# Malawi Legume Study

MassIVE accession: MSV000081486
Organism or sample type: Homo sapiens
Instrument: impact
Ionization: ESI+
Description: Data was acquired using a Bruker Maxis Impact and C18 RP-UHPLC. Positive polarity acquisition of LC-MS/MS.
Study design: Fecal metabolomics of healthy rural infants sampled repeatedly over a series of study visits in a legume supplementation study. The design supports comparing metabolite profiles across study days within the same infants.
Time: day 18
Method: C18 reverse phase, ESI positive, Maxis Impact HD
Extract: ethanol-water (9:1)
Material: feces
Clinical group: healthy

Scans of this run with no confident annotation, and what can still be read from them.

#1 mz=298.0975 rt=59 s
strong (>30%): 136.059
medium (5-30%): 298.096 [precursor] 296.130 284.994 279.040 253.109 250.940 245.220 176.102 169.942 153.130 112.990 91.057 [C4H11S+] 83.086 [C6H11+] 79.052
weak (<5%): 275.902 266.993 254.906 250.973 239.207 228.136 219.098 218.027 216.055 [C6H10N5O2S+] 207.115 184.060 183.103 182.056 168.032 163.204 161.136 123.042 103.076 [C5H11O2+] 81.071 [C6H9+]
Annotation: Ion C11H16N5O3S+, likely [M+H]+ of C11H15N5O3S; structure open. A better scan would help confirm this. (p = 0.76).
Candidates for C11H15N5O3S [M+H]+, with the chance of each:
5'-methylthioadenosine, CSCC1OC(n2cnc3c(N)ncnc32)C(O)C1O, p=0.07
CSC1C(O)C(CO)OC1n1cnc2c(N)ncnc21, p=0.06
2-(6-aminopurin-9-yl)-5-(1-sulfanylethyl)oxolane-3,4-diol, CC(S)C1OC(n2cnc3c(N)ncnc32)C(O)C1O, p=0.03
not listed, p=0.84

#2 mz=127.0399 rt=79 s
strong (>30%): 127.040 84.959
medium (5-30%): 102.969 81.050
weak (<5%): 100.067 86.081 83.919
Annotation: Tentative composition C6H7O3+. A better scan would help confirm this.

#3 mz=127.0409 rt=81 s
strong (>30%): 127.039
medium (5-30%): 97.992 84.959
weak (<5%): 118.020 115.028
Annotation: Tentative composition C6H7O3+. A better scan would help confirm this.

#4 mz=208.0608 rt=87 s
strong (>30%): 162.055 [C9H8NO2+]
medium (5-30%): 208.061 [precursor] 190.046 179.030 148.039 [C8H6NO2+] 144.042 116.048
weak (<5%): 202.992 201.931 177.049 175.029 164.993 163.056 154.979 151.096 150.066 149.043 147.039 134.062 123.034 105.030 86.068
Annotation: Tentative composition C10H10NO4+. A better scan would help confirm this. (p = 0.89)

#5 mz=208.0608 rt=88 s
strong (>30%): 162.055 [C9H8NO2+]
medium (5-30%): 208.057 191.059 190.050 [C10H8NO3+] 163.056 144.043 [C9H6NO+] 136.087 105.039
weak (<5%): 196.037 193.965 193.009 166.113 164.061 156.975 143.100 143.025 142.910 140.043 123.044 116.983 107.036
Annotation: Ion C10H10NO4+, likely [M+H]+ of C10H9NO4; structure open. A better scan would help confirm this. (p = 0.92).
Candidates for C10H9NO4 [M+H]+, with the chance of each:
2-(6-hydroxy-2-oxo-1,3-dihydroindol-3-yl)acetic acid, O=C(O)CC1C(=O)Nc2cc(O)ccc21, p=0.15
2-(5-hydroxy-2-oxo-1,3-dihydroindol-3-yl)acetic acid, O=C(O)CC1C(=O)Nc2ccc(O)cc21 (in silico), p=0.06
not listed, p=0.79

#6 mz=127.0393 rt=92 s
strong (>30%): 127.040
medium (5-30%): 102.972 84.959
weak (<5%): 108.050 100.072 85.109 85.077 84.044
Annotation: Tentative composition C6H7O3+. A better scan would help confirm this.

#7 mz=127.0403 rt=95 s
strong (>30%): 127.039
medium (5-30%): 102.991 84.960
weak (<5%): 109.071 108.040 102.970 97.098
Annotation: Tentative composition C6H7O3+.

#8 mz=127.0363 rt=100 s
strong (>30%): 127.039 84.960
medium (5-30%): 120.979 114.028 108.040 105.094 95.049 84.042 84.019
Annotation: Likely inorganic or metal-containing ion. A better scan would help confirm this. (p = 0.58)

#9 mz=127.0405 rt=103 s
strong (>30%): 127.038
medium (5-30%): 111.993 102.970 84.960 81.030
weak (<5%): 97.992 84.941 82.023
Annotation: Tentative composition C6H7O3+. A better scan would help confirm this.

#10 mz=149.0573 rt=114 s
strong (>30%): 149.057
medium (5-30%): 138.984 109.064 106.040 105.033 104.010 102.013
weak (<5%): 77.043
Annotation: Tentative composition C7H10NaO2+. A better scan would help confirm this. (p = 0.76)

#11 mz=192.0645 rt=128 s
strong (>30%): 146.061 [C9H8NO+]
medium (5-30%): 192.066 [precursor] 174.056 [C10H8NO2+] 147.062 128.048
weak (<5%): 189.008 181.078 179.087 167.973 143.004 135.043 127.023 118.053
Annotation: Likely (2-oxo-2,3-dihydro-1H-indol-3-yl)acetic acid, O=C(O)CC1C(O)=Nc2ccccc21 (C10H9NO3, [M+H]+). (p = 0.77).
Candidates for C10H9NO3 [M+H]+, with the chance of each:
(2-oxo-2,3-dihydro-1H-indol-3-yl)acetic acid, O=C(O)CC1C(O)=Nc2ccccc21, p=0.77
4-hydroxy-1,2-dihydroquinoline-2-carboxylic acid, O=C(O)C1C=C(O)c2ccccc2N1, p=0.03
not listed, p=0.20

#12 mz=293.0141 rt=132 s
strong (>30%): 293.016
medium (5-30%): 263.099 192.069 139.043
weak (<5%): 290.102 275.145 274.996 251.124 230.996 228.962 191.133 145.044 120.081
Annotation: Tentative composition C9H10N4NaO2S2+. A better scan would help confirm this.

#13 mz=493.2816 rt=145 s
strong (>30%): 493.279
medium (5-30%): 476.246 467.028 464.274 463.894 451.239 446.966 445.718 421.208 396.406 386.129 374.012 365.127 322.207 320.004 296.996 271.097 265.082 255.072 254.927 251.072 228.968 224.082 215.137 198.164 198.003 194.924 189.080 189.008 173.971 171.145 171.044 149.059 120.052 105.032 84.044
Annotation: Tentative composition C28H37N4O4+. A better scan would help confirm this.

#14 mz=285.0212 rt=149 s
strong (>30%): 285.021 [precursor] 156.012 [C6H6NO2S+]
medium (5-30%): 265.886 246.966 217.034 216.099 186.043 [C7H9ClN3O+] 157.021 108.045 [C6H6NO+] 92.050 [C6H6N+]
weak (<5%): 283.274 283.146 282.048 277.068 274.097 265.089 244.960 244.084 243.107 220.026 [C10H7ClN3O+] 219.017 216.069 208.974 202.972 194.013 174.966 169.087 147.115 134.061 [C8H8NO+] 130.995 130.016 [C4H5ClN3+] 111.080 109.103 101.061 95.088 84.961
Annotation: Likely Sulfachloropyridazine, Nc1ccc(S(=O)(=O)Nc2ccc(Cl)nn2)cc1 (C10H9ClN4O2S, [M+H]+). (p = 0.85).
Candidates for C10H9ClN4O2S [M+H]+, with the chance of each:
Sulfachloropyridazine, Nc1ccc(S(=O)(=O)Nc2ccc(Cl)nn2)cc1, p=0.85
Sulfaclozine, Nc1ccc(S(=O)(=O)Nc2cncc(Cl)n2)cc1, p=0.04
not listed, p=0.11

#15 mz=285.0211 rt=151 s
strong (>30%): 285.019 [precursor] 156.011 [C6H6NO2S+]
medium (5-30%): 157.015 108.044 [C6H6NO+] 92.050 [C6H6N+]
weak (<5%): 276.828 237.066 177.021 158.004 130.014 95.052
Annotation: Likely Sulfachloropyridazine, Nc1ccc(S(=O)(=O)Nc2ccc(Cl)nn2)cc1 (C10H9ClN4O2S, [M+H]+). (p = 0.89).
Candidates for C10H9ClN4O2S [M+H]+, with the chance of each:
Sulfachloropyridazine, Nc1ccc(S(=O)(=O)Nc2ccc(Cl)nn2)cc1, p=0.89
Sulfaclozine, Nc1ccc(S(=O)(=O)Nc2cncc(Cl)n2)cc1, p=0.04
not listed, p=0.07
